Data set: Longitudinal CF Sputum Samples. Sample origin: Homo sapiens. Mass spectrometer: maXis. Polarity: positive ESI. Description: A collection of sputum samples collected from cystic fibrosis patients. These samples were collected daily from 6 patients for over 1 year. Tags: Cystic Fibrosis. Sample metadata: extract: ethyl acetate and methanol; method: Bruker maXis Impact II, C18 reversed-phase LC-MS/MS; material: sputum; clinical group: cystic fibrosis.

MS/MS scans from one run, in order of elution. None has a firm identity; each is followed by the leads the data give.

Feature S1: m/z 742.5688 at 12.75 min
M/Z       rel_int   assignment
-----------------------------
146.9823  122
148.0917  65
153.0526  68
184.0737  999       C5H15NO4P+
185.0809  50        C9H13O4+
213.1118  62        C11H17O4+
272.1157  49
537.5205  200       C35H69O3+
547.3530  52
599.4983  101       C39H67O4+
604.5411  113       C35H75NO4P+
605.5493  152       C39H73O4+
683.4972  213       C39H72O7P+ (loss of C3H9N)
684.5040  102       C39H73O7P+•
Best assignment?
Likely the lipid PC O-34:3 (C42H80NO7P, [M+H]+). Estimated probability 0.74.

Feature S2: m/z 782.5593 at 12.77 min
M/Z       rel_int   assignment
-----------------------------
146.9853  108
165.0714  41
184.0749  999       C12H10NO+
185.0713  45
214.1551  40
479.3332  41
570.4698  67
575.4940  72
599.4933  116
721.4709  41
723.5213  77
724.5259  41
780.5475  102
782.5577  147       precursor
Identity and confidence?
Tentative composition C42H82NNaO8P+. This scan alone may not settle the call. Estimated probability 0.61.

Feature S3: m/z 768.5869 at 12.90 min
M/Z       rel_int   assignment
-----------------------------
138.9769  68
146.9839  138       C4H4O4P+
164.0086  188
184.0733  999       C5H15NO4P+
185.0789  95
341.3039  69        C21H41O3+
563.5386  100       C37H71O3+
625.5245  74
627.5211  68
629.5488  82        C41H73O4+
709.5079  382
727.4677  96
728.4667  75
768.5977  156
Identity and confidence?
Tentative composition C44H83NO7P+. Likely class: Glycerophospholipids. Estimated probability 0.76.

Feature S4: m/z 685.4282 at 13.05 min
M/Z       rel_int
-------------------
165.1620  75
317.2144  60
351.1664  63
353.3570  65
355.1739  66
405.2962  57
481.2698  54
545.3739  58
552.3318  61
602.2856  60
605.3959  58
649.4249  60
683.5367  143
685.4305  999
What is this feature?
Tentative composition C42H63NaO4P+. This ion alone may not settle the call.

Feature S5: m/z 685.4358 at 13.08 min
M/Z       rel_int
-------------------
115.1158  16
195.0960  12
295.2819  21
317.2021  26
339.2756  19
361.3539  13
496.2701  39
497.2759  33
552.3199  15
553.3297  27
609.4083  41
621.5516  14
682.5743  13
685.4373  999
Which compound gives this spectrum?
Tentative composition C42H63NaO4P+. This ion alone may not settle the call.

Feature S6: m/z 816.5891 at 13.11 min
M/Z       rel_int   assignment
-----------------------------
120.9705  49
184.0743  999       C12H10NO+
185.0764  104
207.9954  156
340.2898  49
631.5280  51
633.5366  64
634.5210  76
654.0594  52
757.5176  389
758.5164  85
759.5347  123
813.6277  61
816.5896  233       precursor
Best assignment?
Tentative composition C46H84NNaO7P+. This scan alone may not settle the call. Estimated probability 0.70.

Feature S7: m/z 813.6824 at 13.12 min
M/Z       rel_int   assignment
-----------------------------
146.9812  82
184.0749  999       C12H10NO+
185.0749  117
207.9990  284       C5H7NO6P+
627.5157  54
630.6343  40
633.5161  76        C36H74O6P+
753.5309  56
757.5212  202
758.5203  85
809.6017  99
810.5544  43
811.5986  64
813.6768  76        precursor
Annotation?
Likely the lipid SM 42:2;O2 (C47H93N2O6P, [M+H]+). Estimated probability 0.75.

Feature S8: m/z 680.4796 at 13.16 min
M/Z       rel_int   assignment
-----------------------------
184.0728  156       C5H15NO4P+
439.2020  135       C26H32O4P+
495.2670  809       C30H40O4P+
496.2689  166
497.2727  54
551.3309  999
552.3303  514
553.3386  97
607.3865  957       C38H56O4P+ (loss of C4H11N)
608.3919  578
609.3945  76
663.4506  681       C42H64O4P+ (loss of NH3)
664.4533  283
665.4563  53
Best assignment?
Tentative composition C42H67NO4P+. Likely class: Organic phosphoric acids and derivatives. This scan alone may not settle the call. Estimated probability 0.84.

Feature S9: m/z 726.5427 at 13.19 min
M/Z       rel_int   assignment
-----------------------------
164.0077  290
184.0735  630       C5H15NO4P+
337.2720  999       C21H37O3+
338.2731  243
339.2921  971       C24H37N+•
361.2726  358       C23H37O3+
390.2711  209
585.5230  503       C39H69O3+
586.5328  385       C35H73NO3P+
587.5403  207       C39H71O3+
681.4858  330       C39H70O7P+ (loss of C2H7N)
685.4327  554
686.4289  230
724.5336  278
What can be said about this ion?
Tentative composition C41H77NO7P+. Likely class: Glycerophospholipids. Estimated probability 0.74.

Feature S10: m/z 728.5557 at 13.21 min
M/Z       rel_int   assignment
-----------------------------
97.1069   149
109.1035  160
184.0733  999       C5H15NO4P+
307.2928  112
337.2714  618       C21H37O3+
338.2702  119       C20H36NO3+
339.2888  839       C21H39O3+
340.2898  294
585.5158  615
586.5302  115       C35H73NO3P+
669.4813  124       C38H70O7P+ (loss of C3H9N)
685.4345  316
686.4391  289
726.5054  117
What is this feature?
Tentative composition C41H79NO7P+. Likely class: Glycerophospholipids. Estimated probability 0.78.

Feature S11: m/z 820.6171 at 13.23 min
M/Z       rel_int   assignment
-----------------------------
146.9835  77        C4H4O4P+
184.0750  999       C12H10NO+
185.0754  69
615.5714  73        C41H75O3+
635.5417  82
637.5588  67
757.5196  75
758.5180  123
759.5217  137
761.5448  133       C45H78O7P+ (loss of C3H9N)
762.5431  117       C44H77NO7P+ (loss of C4H10)
817.5969  138
818.5982  122
820.6169  191       precursor
Identity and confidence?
A weak lead: PC O-40:6, C48H86NO7P, [M+H]+. This scan alone may not settle the call. Estimated probability 0.69.

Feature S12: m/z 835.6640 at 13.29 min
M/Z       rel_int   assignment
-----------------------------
86.1000   85
184.0751  999       C12H10NO+
269.2274  75        C20H29+
605.5637  75
651.5302  192
652.5931  112
653.5481  105
654.5444  76
747.4858  359
748.4858  148
773.4939  87
776.5980  392       C46H83NO6P+ (loss of C3H9N)
832.5439  92
835.6617  278       precursor
Annotation?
Likely formula C49H91N2O6P ([M+H]+, ion C49H92N2O6P+). Likely class: Sphingolipids. Estimated probability 0.74.

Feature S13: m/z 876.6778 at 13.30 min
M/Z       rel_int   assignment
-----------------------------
86.0996   66
184.0722  999       C5H15NO4P+
185.0802  61        C9H13O4+
599.5001  92        C39H67O4+
601.5224  182
603.5314  299       C39H71O4+
604.5371  89
605.5587  68        C36H78O4P+
808.5598  71
817.6151  49
818.5993  53        C48H85NO7P+ (loss of C4H10)
873.6763  52
874.6654  149
876.6775  346       precursor
Best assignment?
A weak lead: PC O-44:6, C52H94NO7P, [M+H]+. Estimated probability 0.58.
